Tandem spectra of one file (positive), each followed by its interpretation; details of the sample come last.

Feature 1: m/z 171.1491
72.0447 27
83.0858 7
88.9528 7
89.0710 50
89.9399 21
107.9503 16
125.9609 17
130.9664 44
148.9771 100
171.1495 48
Tentative composition C9H19N2O+. Much of the strong signal is not assigned to this ion. Elutes at 1.7 min.

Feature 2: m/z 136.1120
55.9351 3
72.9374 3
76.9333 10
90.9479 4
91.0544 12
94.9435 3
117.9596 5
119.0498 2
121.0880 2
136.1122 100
Composition C9H14N+; not identified further. Elutes at 1.7 min.

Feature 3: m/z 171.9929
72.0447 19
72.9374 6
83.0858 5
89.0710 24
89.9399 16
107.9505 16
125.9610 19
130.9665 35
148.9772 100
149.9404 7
Likely inorganic or metal-containing ion. Elutes at 1.7 min.

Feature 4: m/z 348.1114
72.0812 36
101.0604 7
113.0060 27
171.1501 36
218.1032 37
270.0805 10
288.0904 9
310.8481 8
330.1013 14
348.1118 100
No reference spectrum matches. No confident formula. Losses from the precursor: H2O to 330.1013, C2H4O2 to 288.0904. Low-mass fragments fit 101.0604 C5H9O2+, 72.0812 C4H10N+. Elutes at 1.8 min.

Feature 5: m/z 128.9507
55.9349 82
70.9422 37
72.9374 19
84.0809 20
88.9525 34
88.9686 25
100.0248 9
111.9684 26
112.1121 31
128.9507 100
Likely inorganic or metal-containing ion. Elutes at 1.8 min.

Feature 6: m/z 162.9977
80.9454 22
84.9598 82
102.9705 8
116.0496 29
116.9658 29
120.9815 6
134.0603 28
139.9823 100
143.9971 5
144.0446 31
Likely inorganic or metal-containing ion. Elutes at 1.8 min.

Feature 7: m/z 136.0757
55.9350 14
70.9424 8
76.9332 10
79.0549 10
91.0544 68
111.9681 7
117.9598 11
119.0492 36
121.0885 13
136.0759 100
Composition C8H10NO+; not identified further. A better scan would help confirm this. Elutes at 2.0 min.
Peak formulas, by exact mass: 79.0549 C6H7+ (loss of C2H3NO); 91.0544 C7H7+ (loss of CH3NO); 119.0492 C8H7O+ (loss of NH3); 136.0759 C8H10NO+ (precursor)

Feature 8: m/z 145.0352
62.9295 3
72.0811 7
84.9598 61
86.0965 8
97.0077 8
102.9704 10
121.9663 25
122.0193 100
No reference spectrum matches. No confident formula. Elutes at 2.0 min.

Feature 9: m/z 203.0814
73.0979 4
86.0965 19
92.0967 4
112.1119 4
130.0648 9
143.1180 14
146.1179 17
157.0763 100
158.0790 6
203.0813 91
Likely formula C11H10N2O2 ([M+H]+, ion C11H11N2O2+). Elutes at 2.0 min.
Peak formulas, by exact mass: 130.0648 C9H8N+ (loss of C2H3NO2); 157.0763 C10H9N2+ (loss of CH2O2); 203.0813 C11H11N2O2+ (precursor)

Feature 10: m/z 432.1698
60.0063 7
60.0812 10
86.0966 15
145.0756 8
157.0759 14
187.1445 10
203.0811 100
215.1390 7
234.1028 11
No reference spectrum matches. Ranked ion formulas (unconfirmed): C20H26N5O4S+ (93% of fragment height). If right, neutral C20H25N5O4S, [M+H]+. Assuming C20H26N5O4S+: peaks explained: 215.1390 C10H19N2O3+, 203.0811 C11H11N2O2+, 187.1445 C9H19N2O2+, 157.0759 C10H9N2+, 145.0756 C9H9N2+, 86.0966 C5H12N+, 60.0812 C3H10N+. Elutes at 2.0 min.

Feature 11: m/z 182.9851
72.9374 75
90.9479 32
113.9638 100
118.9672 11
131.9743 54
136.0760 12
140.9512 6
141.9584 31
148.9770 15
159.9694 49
Likely inorganic or metal-containing ion. Elutes at 2.1 min.

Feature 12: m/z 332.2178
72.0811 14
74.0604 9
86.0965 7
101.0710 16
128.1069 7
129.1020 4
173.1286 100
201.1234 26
Likely formula C15H29N3O5 ([M+H]+, ion C15H30N3O5+). Class: Carboxylic acids and derivatives. Elutes at 2.1 min.
Peak formulas, by exact mass: 72.0811 C4H10N+; 74.0604 C3H8NO+; 86.0965 C5H12N+; 101.0710 C4H9N2O+; 128.1069 C7H14NO+; 173.1286 C8H17N2O2+; 201.1234 C9H17N2O3+
Chance of each structure for C15H29N3O5 [M+H]+: Thr-Val-Leu, CC(C)CC(NC(=O)C(NC(=O)C(N)C(C)O)C(C)C)C(=O)O (0.21); Thr-Val-Ile, CCC(C)C(NC(=O)C(NC(=O)C(N)C(C)O)C(C)C)C(=O)O (0.09); not listed (0.70)

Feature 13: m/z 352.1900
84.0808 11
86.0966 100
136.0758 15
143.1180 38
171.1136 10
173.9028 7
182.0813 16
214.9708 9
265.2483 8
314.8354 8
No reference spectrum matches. Ranked ion formulas (unconfirmed): C14H30N3O5S+ (69% of fragment height). If right, neutral C14H29N3O5S, [M+H]+. Assuming C14H30N3O5S+: fragment formulas: 182.0813 C9H12NO3+, 171.1136 C8H15N2O2+, 143.1180 C7H15N2O+, 136.0758 C8H10NO+, 86.0966 C5H12N+, 84.0808 C5H10N+. Elutes at 2.1 min.

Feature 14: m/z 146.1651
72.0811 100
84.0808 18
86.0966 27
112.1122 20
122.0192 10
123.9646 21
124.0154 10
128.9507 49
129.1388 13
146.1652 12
Likely spermidine, NCCCCNCCCN (C7H19N3, [M+H]+). Class: Organonitrogen compounds. Elutes at 2.1 min.
Peak formulas, by exact mass: 72.0811 C4H10N+ (loss of C3H10N2); 86.0966 C5H12N+ (loss of C2H8N2); 129.1388 C7H17N2+ (loss of NH3); 146.1652 C7H20N3+ (precursor)
Chance of each structure for C7H19N3 [M+H]+: spermidine, NCCCCNCCCN (0.89); not listed (0.11)

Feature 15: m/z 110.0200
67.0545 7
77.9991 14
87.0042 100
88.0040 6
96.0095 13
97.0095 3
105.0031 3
Probably not a sample metabolite as such: magnesium adduct ion, MgC2H4N3O+. A better scan would help confirm this. Elutes at 2.1 min.

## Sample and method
Source: Rattus norvegicus
Instrument: Q Exactive
Preparation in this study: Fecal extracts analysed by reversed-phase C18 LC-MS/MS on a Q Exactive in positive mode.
Treatment: prebiotic diet
Setting: chronic disruption of rhythms
Material: feces
Study: ONR Primary - Rat - fecal
MassIVE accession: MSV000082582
